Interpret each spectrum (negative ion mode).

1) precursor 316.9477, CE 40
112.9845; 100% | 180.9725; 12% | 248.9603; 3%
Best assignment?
Reads as salt cluster ion (C5HO6F6Na2-). Estimated probability 0.95. Eluted at 10.3 min.

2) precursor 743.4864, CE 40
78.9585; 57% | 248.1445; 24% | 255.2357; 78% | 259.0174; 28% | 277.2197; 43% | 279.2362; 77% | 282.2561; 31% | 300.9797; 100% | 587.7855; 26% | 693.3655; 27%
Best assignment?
Best ion formula, uncertain: C40H72O10P-. Much of the strong signal is not assigned to this ion. Eluted at 10.2 min.

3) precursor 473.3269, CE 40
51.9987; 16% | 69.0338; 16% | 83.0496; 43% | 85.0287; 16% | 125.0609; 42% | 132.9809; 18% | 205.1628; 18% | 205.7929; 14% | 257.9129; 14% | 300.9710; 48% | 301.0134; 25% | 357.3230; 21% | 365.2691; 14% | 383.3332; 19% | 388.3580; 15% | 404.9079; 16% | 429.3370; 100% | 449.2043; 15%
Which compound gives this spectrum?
Best ion formula, uncertain: C29H45O5-. A better scan would help confirm this. The spectrum may be mixed. Eluted at 10.3 min.

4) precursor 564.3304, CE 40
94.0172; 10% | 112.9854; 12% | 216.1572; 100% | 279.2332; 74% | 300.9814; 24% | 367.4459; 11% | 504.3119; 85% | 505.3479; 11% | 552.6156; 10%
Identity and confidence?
Best ion formula, uncertain: C27H51NO9P-. Much of the strong signal is not assigned to this ion. Eluted at 10.3 min.

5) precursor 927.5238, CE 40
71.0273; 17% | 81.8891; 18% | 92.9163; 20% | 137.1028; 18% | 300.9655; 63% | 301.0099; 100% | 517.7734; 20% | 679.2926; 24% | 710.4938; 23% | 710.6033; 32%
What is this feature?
Tentatively the lipid PI 37:6 (C46H77O13P, [M+CH3COO]-). Eluted at 10.3 min.

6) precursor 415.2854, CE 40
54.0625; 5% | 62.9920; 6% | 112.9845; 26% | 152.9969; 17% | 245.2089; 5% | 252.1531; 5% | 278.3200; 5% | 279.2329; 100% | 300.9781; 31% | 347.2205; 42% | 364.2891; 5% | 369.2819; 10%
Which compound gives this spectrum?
Ion formula C26H39O4-; adduct and structure open. Another ion of the same compound would help confirm this. The spectrum may be mixed. Eluted at 10.2 min.

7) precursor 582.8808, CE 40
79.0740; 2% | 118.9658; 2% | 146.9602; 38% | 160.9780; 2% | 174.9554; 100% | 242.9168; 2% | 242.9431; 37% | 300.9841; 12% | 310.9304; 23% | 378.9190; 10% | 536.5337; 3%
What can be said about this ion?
Likely inorganic or metal-containing ion. Estimated probability 0.80. Eluted at 10.3 min.

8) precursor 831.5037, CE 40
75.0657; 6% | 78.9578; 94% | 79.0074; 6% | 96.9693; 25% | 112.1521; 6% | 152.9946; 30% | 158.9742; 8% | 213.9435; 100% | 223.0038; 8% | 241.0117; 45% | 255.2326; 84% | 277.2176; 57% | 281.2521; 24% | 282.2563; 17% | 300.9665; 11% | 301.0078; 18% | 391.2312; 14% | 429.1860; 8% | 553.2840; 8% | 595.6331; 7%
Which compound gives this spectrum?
Ion formula C43H76O13P-; adduct and structure open. Eluted at 10.2 min.

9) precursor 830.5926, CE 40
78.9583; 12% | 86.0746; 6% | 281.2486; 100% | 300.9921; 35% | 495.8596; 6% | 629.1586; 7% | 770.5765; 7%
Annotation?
Best ion formula, uncertain: C45H85NO10P-. A better scan would help confirm this. Eluted at 10.2 min.

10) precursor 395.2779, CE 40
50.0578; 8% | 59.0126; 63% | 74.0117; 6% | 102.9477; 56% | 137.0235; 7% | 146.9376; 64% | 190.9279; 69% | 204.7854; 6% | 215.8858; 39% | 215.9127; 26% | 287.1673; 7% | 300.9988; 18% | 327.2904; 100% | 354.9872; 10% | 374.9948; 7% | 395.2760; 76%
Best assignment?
Best ion formula, uncertain: C21H40NaO5-. Another ion of the same compound would help confirm this. Much of the strong signal is not assigned to this ion. Eluted at 10.2 min.

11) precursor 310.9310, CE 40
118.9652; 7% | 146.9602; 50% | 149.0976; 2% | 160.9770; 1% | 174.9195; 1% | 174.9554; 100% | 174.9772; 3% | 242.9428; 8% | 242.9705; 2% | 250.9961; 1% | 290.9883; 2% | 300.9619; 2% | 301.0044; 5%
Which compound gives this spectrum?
Likely inorganic or metal-containing ion. Estimated probability 0.80. Eluted at 10.3 min.

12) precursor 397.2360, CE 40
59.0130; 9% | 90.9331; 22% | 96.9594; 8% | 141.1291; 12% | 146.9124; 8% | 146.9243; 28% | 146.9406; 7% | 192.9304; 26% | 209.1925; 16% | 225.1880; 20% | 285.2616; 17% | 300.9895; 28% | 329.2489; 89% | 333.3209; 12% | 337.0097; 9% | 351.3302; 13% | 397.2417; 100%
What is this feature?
Best ion formula, uncertain: C23H34NaO4-. Another ion of the same compound would help confirm this. The spectrum may be mixed. Eluted at 10.3 min.

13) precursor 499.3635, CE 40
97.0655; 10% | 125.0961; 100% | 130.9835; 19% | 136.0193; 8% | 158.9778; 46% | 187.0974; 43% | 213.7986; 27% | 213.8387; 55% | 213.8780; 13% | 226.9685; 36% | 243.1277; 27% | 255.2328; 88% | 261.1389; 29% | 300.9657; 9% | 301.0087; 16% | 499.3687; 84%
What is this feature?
No confident match or formula. Eluted at 10.2 min.

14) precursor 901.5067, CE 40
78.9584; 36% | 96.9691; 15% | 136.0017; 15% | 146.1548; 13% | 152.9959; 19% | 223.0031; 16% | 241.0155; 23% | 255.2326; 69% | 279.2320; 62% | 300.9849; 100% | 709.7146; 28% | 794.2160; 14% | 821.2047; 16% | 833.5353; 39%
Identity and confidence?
Best ion formula, uncertain: C44H79NaO15P-. Another ion of the same compound would help confirm this. Eluted at 10.2 min.

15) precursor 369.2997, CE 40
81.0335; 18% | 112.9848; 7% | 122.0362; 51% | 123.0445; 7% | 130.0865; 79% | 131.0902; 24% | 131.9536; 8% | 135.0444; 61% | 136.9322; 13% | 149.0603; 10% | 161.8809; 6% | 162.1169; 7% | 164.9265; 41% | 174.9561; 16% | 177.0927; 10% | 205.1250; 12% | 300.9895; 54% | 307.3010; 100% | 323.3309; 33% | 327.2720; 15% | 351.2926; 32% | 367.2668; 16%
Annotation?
Best ion formula, uncertain: C22H41O4-. The spectrum may be mixed. Eluted at 10.2 min.

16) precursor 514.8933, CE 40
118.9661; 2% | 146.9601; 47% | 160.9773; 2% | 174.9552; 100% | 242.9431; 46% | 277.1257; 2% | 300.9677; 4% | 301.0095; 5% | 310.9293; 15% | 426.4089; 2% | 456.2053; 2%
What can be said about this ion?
Likely inorganic or metal-containing ion. A better scan would help confirm this. Estimated probability 0.78. Eluted at 10.3 min.

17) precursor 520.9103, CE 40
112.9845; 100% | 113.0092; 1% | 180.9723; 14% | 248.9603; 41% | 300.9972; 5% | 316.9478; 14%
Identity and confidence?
Likely inorganic or metal-containing ion. Estimated probability 0.80. Eluted at 10.3 min.

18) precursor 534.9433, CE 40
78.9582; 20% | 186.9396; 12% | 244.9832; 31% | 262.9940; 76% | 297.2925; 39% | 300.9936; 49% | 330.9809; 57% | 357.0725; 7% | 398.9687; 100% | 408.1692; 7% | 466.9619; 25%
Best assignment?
Likely inorganic or metal-containing ion. Estimated probability 0.80. The spectrum may be mixed. Eluted at 10.2 min.

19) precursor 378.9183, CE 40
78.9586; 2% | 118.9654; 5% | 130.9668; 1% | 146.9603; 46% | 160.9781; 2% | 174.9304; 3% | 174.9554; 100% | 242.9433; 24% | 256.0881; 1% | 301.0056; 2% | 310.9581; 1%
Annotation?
Likely inorganic or metal-containing ion. Estimated probability 0.80. Eluted at 10.3 min.

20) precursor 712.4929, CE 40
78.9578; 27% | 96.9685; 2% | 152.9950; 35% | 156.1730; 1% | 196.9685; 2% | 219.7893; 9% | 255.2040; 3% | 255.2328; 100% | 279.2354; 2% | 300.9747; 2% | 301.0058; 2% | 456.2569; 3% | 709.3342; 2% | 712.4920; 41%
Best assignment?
Likely formula C39H72NO8P ([M-H]-, ion C39H71NO8P-). Eluted at 10.2 min.

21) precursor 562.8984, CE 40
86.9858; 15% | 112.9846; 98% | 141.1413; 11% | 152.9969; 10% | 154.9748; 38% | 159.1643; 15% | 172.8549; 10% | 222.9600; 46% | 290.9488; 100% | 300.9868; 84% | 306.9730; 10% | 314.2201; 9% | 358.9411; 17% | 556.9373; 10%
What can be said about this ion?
Likely inorganic or metal-containing ion. Estimated probability 0.80. Eluted at 10.2 min.

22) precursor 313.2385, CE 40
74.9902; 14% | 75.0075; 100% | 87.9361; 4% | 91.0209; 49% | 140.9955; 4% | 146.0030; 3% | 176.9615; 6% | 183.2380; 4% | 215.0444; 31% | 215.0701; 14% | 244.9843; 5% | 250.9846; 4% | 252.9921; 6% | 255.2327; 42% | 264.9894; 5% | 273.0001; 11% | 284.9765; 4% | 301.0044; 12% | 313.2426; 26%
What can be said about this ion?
Ion formula C18H33O4-; adduct and structure open. A better scan would help confirm this. Eluted at 10.2 min.

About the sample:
Source: Triticum aestivum
Instrument: Thermo Q Exactive HF-X Orbitrap
Study design: Two high-quality wheat cultivars with different processing quality were compared by untargeted metabolomics of mature grains. The design compares cultivar ZM7698 with ZM22 (the control), with six replicates each, in positive and negative ionisation modes.
Preparation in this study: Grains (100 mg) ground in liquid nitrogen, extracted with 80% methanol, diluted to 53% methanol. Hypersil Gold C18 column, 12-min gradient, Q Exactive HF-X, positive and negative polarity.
Sample: material: grain; extract: 80% methanol; method: negative polarity, C18; strain: Zhoumai 22
Study: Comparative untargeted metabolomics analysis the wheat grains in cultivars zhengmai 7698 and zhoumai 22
